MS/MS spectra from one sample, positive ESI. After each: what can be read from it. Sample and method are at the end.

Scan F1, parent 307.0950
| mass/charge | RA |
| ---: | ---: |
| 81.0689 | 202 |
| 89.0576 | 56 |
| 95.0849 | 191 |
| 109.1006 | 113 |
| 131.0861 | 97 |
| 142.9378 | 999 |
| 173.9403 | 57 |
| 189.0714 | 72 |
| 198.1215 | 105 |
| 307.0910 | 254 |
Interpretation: Fragments with one fitting formula: 131.0861 C10H11+, 109.1006 C8H13+, 95.0849 C7H11+. No formula scored well. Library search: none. RT 0.9 min.

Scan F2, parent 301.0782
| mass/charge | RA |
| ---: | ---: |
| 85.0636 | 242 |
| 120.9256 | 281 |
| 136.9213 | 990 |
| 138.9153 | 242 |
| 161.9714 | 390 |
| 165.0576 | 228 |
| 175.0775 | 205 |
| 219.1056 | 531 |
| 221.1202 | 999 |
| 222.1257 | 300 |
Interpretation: Mass differences fit SO3 to 221.1202. No formula scored well. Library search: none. RT 1.0 min.

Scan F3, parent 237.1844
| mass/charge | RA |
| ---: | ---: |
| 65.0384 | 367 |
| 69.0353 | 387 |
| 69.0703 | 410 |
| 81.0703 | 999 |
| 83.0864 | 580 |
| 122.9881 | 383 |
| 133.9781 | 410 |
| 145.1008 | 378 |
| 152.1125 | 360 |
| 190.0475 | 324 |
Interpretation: Ion formula C15H25O2+; adduct and structure open. Some main peaks are unassigned, so the spectrum may be mixed. RT 1.0 min.

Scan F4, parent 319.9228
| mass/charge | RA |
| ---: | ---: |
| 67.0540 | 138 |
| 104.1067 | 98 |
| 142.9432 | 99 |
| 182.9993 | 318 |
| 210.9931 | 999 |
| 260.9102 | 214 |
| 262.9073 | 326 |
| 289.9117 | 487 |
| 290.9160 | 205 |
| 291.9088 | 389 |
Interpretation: Mass differences fit CH2O to 289.9117. Fragments with one fitting formula: 104.1067 C5H14NO+, 67.0540 C5H7+. No formula scored well. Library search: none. RT 1.0 min.

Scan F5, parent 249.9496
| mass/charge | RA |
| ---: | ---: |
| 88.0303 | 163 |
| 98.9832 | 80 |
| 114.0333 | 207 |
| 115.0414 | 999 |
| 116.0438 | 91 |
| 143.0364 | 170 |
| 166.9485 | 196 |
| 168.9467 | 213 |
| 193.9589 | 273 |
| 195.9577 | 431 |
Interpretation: Likely inorganic or metal-containing ion. This scan alone may not settle the call. RT 1.1 min.

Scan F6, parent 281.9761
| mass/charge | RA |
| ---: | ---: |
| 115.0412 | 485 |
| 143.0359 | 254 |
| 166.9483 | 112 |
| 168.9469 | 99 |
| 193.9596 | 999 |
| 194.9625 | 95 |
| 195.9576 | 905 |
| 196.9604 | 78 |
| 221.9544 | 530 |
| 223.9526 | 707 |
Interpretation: Likely inorganic or metal-containing ion. RT 1.1 min.

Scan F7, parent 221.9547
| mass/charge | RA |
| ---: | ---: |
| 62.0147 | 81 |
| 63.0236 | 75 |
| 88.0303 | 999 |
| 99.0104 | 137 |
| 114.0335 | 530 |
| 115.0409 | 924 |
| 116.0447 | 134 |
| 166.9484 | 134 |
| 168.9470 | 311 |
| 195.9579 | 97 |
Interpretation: Ion C9H5BrNO+, likely [M+H]+ of C9H4BrNO; structure open. RT 1.2 min.
Annotated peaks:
63.0236: C5H3+
88.0303: C7H4+•
115.0409: C8H5N+•
166.9484: C7H4Br+ loss of C2HNO

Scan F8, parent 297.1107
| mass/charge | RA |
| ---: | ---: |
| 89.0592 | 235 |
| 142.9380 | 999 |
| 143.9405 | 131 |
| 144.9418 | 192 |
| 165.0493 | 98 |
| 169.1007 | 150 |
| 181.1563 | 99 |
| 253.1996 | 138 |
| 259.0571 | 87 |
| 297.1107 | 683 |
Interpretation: Fragments with one fitting formula: 169.1007 C13H13+, 89.0592 C4H9O2+. Possible markers: 89.0592 (polyethylene glycol unit). No formula scored well. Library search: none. RT 1.2 min.

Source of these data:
Organism or sample type: Tunicata
Mass spectrometer: 6545 Q-TOF LC/MS
Preparation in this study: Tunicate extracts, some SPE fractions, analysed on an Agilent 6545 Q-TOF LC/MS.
Method: Agilent 6545 Q-TOF LC/MS
Material: tunicate
Title: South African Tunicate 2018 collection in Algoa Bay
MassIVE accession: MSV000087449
